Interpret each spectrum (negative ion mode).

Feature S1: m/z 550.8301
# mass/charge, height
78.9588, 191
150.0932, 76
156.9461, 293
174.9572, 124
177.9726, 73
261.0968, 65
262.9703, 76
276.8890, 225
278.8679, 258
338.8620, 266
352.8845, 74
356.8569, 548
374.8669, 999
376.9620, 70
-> Likely inorganic or metal-containing ion. Confidence 0.80. tR 15.4 min. Energy setting: 40.

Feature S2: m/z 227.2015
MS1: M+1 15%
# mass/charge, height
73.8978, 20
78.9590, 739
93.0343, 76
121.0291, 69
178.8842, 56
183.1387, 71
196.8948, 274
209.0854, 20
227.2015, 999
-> Tentative composition C14H27O2-. tR 15.4 min. Energy setting: 40.

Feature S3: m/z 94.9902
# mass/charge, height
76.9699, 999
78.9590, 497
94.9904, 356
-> Tentative composition CH4O3P-. The spectrum may be mixed. tR 15.4 min. Energy setting: 40.

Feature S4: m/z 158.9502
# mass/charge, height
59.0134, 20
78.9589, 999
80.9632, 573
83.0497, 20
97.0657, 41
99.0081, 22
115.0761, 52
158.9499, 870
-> Likely inorganic or metal-containing ion. Confidence 0.80. The spectrum may be mixed. tR 15.4 min. Energy setting: 40.

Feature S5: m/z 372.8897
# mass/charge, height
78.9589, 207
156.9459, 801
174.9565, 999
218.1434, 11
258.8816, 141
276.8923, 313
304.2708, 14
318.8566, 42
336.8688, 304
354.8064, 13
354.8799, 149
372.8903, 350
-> Likely inorganic or metal-containing ion. Confidence 0.80. The spectrum may be mixed. tR 15.4 min. Energy setting: 40.

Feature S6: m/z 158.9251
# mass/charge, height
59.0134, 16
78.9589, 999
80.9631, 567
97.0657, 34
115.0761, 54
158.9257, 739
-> Likely inorganic or metal-containing ion. Confidence 0.80. The spectrum may be mixed. tR 15.4 min. Energy setting: 40.

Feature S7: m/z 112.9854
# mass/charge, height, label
55.0186, 37, 
57.0342, 65, 
61.8907, 24, 
68.9956, 999, CF3- (CO2 lost)
69.0343, 33, 
74.0890, 26, 
83.0249, 40, 
84.0213, 29, 
85.0294, 290, 
112.9849, 51, precursor
-> Ion C2F3O2-, likely [M-H]- of C2HF3O2; structure open. Class: Carboxylic acids and derivatives. This scan alone may not settle the call. Confidence 0.90. The spectrum may be mixed. tR 15.4 min. Energy setting: 40.
Possible structures for C2HF3O2 [M-H]- (probability): Trifluoroacetic acid, O=C(O)C(F)(F)F, p=42%; 2,2-difluoro-2-hydroxyacetyl fluoride, O=C(F)C(O)(F)F, p=10%; 3,3,4-trifluorodioxetane, FC1OOC1(F)F, p=3%; none of these, p=45%

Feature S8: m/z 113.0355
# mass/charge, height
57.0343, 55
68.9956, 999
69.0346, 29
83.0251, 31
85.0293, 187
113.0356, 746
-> Ion C4H5N2O2-, likely [M-H]- of C4H6N2O2; structure open. The spectrum may be mixed. tR 15.4 min. Energy setting: 40.

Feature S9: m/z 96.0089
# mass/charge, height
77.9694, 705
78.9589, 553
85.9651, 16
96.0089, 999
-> Tentative composition C4H2NO2-. The spectrum may be mixed. tR 15.4 min. Energy setting: 40.

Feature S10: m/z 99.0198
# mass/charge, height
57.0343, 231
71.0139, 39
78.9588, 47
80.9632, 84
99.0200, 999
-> Ion formula C3H3N2O2-; adduct and structure open. The spectrum may be mixed. tR 15.4 min. Energy setting: 40.

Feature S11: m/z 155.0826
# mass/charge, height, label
54.0593, 28, 
68.9412, 29, 
70.0298, 49, C3H4NO- (C4H7NO lost)
78.9588, 64, 
83.0142, 30, C4H3O2- (C3H8N2 lost)
84.0215, 82, 
98.0119, 117, C3H2N2O2-•
112.0406, 39, C5H6NO2- (C2H5N lost)
113.0611, 37, C6H9O2- (CH2N2 lost)
155.0827, 999, precursor
-> Tentative composition C7H11N2O2-. Confidence 0.73. The spectrum may be mixed. tR 15.4 min. Energy setting: 40.

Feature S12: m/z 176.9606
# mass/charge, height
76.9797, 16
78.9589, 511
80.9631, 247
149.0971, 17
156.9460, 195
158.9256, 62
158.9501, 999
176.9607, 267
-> Likely inorganic or metal-containing ion. Confidence 0.80. tR 15.4 min. Energy setting: 40.

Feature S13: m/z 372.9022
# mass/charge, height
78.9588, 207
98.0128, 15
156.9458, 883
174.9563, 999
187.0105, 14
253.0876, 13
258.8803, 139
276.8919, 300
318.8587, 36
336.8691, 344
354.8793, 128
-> Likely inorganic or metal-containing ion. Confidence 0.80. tR 15.4 min. Energy setting: 40.

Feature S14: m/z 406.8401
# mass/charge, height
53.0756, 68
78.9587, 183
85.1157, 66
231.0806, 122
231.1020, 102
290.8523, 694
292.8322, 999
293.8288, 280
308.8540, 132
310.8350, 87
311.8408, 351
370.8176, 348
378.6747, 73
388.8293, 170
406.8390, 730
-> Likely inorganic or metal-containing ion. Confidence 0.80. tR 15.4 min. Energy setting: 40.

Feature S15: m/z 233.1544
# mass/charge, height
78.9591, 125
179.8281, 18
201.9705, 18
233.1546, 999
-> Ion formula C15H21O2-; adduct and structure open. tR 15.4 min. Energy setting: 40.

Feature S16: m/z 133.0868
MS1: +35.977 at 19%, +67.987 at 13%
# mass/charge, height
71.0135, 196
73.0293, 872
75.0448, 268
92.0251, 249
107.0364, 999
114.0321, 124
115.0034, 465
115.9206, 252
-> Tentative composition C6H13O3-. tR 15.4 min. Energy setting: 40.

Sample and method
Acquired on: Thermo Q Exactive HF-X Orbitrap
Sample metadata: run type: pooled QC; method: data-dependent MS/MS, negative mode; material: Brain; chromatography: HILIC; SeQuant ZIC- pHILIC (150 x 2.1mm,5um)
Data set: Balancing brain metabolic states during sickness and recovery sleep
